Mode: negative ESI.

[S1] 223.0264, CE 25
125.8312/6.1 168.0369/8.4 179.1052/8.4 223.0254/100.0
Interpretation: Reads as inorganic or metal-containing ion. This scan alone may not settle the call. Estimated probability 0.78. RT 991 s.

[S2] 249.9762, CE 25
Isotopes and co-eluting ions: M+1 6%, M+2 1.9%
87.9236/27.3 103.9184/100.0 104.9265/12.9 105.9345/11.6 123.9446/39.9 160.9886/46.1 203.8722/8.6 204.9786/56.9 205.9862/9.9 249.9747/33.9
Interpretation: Reads as inorganic or metal-containing ion. Estimated probability 0.80. RT 991 s.

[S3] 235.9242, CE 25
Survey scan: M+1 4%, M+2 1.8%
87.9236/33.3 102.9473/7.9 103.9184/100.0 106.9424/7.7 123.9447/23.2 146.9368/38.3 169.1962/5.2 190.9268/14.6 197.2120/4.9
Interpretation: Reads as inorganic or metal-containing ion. Estimated probability 0.80. RT 991 s.

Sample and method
Mass spectrometer: Thermo Q Exactive Plus Orbitrap
Run details: run type: pooled QC; method: negative mode, reversed phase C18; material: Liver; chromatography: Reversed phase; ACQUITY UPLC CSH C18 (100 x 2.1mm,1.7um)
Project: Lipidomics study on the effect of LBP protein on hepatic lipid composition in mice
